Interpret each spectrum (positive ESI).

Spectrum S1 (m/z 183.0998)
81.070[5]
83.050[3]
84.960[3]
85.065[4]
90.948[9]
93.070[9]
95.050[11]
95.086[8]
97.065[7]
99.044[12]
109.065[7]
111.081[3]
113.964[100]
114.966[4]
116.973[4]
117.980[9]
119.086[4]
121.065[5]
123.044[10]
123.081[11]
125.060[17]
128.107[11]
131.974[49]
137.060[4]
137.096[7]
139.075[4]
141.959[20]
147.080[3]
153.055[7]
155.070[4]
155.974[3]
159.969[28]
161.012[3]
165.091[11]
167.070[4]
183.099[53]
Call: Best ion formula, uncertain: C6H11N6O+. This spectrum alone may not be enough to confirm it. Much of the strong signal is not assigned to this ion. Retention time: 66 s.

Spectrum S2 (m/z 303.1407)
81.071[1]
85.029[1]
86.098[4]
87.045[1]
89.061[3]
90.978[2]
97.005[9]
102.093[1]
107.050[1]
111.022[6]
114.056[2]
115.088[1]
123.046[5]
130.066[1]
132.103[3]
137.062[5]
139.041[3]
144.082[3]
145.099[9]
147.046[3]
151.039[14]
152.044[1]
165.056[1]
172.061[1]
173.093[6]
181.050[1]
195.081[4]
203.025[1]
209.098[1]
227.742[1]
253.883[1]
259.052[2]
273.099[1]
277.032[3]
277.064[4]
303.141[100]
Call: Low-mass fragments fit 107.050 C7H7O+. Retention time: 66 s.

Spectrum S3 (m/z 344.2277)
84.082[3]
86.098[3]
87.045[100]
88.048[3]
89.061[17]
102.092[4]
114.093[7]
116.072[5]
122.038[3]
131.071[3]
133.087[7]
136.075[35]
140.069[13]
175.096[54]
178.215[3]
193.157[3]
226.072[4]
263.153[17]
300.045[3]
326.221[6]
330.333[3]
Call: Composition C14H34NO8+; not identified further. Likely class: Organooxygen compounds. This scan alone may not settle the call. Confidence 0.98. Retention time: 66 s.
Peak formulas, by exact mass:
- 87.045: C4H7O2+
- 175.096: C8H15O4+

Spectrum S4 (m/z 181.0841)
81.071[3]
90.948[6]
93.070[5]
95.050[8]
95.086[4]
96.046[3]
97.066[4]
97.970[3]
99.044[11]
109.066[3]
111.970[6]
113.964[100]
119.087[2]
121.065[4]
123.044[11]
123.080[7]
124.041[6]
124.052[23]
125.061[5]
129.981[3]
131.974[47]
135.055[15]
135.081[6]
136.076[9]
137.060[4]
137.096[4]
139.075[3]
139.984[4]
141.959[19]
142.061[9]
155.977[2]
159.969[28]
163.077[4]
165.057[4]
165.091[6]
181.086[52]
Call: Low-mass fragments fit 142.061 C5H8N3O2+, 135.081 C9H11O+, 125.061 C7H9O2+, 123.080 C8H11O+, 123.044 C7H7O2+, 99.044 C5H7O2+. Retention time: 67 s.

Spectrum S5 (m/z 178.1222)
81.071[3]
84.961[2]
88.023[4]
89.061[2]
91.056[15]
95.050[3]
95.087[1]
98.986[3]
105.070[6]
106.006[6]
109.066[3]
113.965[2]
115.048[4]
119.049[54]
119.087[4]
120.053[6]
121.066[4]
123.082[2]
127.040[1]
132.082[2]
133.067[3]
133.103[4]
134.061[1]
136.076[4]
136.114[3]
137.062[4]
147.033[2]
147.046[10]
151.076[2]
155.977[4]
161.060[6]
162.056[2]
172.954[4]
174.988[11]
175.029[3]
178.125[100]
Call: Losses from the precursor: C3H9N to 119.049. Low-mass fragments fit 105.070 C8H9+. Retention time: 67 s.

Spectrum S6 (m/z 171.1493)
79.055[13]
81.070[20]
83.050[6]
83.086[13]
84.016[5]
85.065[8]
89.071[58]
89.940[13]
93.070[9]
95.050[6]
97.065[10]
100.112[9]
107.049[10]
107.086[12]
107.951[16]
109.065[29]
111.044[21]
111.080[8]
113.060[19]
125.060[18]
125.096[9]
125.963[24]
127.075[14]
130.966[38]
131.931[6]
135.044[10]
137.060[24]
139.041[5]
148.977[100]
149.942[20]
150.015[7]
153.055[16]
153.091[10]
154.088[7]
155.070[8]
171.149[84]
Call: Best ion formula, uncertain: C9H19N2O+. Much of the strong signal is not assigned to this ion. Retention time: 69 s.

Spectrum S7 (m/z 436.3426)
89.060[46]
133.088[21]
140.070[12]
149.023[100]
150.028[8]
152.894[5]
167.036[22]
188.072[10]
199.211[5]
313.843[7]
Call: Ion C26H46NO4+, likely [M+NH4]+ of C26H42O4; structure open. Likely class: Benzene and substituted derivatives. Confidence 0.78. Retention time: 69 s.
Structure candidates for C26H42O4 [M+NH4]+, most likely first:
- Dinonyl phthalate, CCCCCCCCCOC(=O)c1ccccc1C(=O)OCCCCCCCCC: 10%
- dinonan-2-yl benzene-1,3-dicarboxylate, CCCCCCCC(C)OC(=O)c1cccc(C(=O)OC(C)CCCCCCC)c1: 3%
- Di(2,6-dimethyl-4-heptyl) phthalate, CC(C)CC(CC(C)C)OC(=O)c1ccccc1C(=O)OC(CC(C)C)CC(C)C: 3%
- other: 84%
Peak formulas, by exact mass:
- 149.023: C8H5O3+

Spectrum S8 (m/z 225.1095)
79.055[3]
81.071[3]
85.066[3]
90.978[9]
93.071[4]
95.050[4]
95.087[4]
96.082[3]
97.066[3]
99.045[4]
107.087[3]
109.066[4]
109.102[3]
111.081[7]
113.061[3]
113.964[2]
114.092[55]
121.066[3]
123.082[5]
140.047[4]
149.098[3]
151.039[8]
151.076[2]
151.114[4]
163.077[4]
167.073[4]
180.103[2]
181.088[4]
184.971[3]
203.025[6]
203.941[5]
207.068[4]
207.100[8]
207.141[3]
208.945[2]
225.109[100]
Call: Best ion formula, uncertain: C10H18NaO4+. This scan alone may not settle the call. Retention time: 70 s.

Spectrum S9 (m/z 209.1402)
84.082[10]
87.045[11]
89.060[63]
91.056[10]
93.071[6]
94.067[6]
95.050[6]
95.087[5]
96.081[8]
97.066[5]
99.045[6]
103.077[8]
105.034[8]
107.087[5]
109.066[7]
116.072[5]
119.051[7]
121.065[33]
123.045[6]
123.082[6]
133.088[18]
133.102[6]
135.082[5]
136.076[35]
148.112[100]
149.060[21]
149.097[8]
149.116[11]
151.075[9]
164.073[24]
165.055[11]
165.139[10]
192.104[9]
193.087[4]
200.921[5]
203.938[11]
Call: Low-mass fragments fit 165.139 C10H17N2+, 148.112 C10H14N+, 96.081 C6H10N+, 89.060 C4H9O2+. Retention time: 70 s.

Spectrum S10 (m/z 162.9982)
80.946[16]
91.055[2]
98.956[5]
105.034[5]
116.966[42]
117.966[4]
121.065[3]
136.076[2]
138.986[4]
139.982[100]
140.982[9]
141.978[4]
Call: Likely inorganic or metal-containing ion. Confidence 0.80. Retention time: 71 s.

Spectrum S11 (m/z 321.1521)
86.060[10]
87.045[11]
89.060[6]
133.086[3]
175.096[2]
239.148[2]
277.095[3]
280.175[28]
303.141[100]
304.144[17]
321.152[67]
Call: Losses from the precursor: H2O to 303.141. Low-mass fragments fit 89.060 C4H9O2+, 87.045 C4H7O2+, 86.060 C4H8NO+. Retention time: 71 s.

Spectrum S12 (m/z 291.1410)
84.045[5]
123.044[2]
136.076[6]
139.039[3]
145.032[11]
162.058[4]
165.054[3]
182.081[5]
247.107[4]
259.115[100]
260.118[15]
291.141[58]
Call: Losses from the precursor: CH4O to 259.115. Candidate ion formulas, none certain: C17H23O2S+ 0.09. Retention time: 71 s.

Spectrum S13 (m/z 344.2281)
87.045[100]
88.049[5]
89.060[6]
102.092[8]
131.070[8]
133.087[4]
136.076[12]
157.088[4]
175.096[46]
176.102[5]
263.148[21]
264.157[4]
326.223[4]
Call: [M+NH4]+ of C14H30O8, probably heptaethylene glycol, OCCOCCOCCOCCOCCOCCOCCO. This scan alone may not settle the call. Confidence 0.70. Retention time: 72 s.
Structure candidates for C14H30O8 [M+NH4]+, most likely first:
- heptaethylene glycol, OCCOCCOCCOCCOCCOCCOCCO: 70%
- other: 30%
Peak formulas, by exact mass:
- 87.045: C4H7O2+
- 89.060: C4H9O2+
- 131.070: C6H11O3+
- 175.096: C8H15O4+
- 263.148: C12H23O6+

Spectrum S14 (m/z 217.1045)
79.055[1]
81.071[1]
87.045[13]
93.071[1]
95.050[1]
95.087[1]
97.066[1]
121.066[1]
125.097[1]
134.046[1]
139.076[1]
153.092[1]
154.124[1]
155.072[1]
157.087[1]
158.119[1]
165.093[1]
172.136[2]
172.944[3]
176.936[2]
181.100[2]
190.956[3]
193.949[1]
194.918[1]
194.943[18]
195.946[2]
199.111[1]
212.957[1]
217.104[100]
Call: Likely inorganic or metal-containing ion. This scan alone may not settle the call. Confidence 0.78. Retention time: 72 s.

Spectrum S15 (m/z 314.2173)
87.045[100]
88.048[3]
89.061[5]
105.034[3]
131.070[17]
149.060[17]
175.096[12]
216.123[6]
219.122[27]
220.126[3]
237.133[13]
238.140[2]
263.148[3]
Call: Best ion formula, uncertain: C13H32NO7+. Another ion of the same compound would help confirm this. Confidence 0.84. Retention time: 73 s.
Peak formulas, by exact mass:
- 87.045: C4H7O2+
- 131.070: C6H11O3+
- 149.060: C9H9O2+
- 216.123: C10H18NO4+
- 219.122: C10H19O5+
- 237.133: C10H21O6+

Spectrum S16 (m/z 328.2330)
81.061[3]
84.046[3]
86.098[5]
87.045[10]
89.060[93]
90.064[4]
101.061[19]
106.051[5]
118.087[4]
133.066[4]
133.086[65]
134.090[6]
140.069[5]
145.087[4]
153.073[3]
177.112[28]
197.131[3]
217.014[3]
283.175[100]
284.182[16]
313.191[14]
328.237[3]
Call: Ion C14H34NO7+, likely [M+NH4]+ of C14H30O7; structure open. Likely class: Organooxygen compounds. This scan alone may not settle the call. Confidence 0.83. Retention time: 73 s.
Structure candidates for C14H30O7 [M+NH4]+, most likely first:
- CCOCCOCCOCCOCCOCCOCCO: 31%
- CCC(O)COCCOCCOCCOCCOCCO: 3%
- other: 66%
Peak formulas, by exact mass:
- 87.045: C4H7O2+
- 89.060: C4H9O2+
- 177.112: C8H17O4+
- 283.175: C12H27O7+

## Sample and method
Listed for the study as a whole: Homo sapiens, environmental samples
Mass spectrometer: Orbitrap (Q-Exactive)
Preparation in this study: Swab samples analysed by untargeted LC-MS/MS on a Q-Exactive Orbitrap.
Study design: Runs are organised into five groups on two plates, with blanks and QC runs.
This injection: material: swab
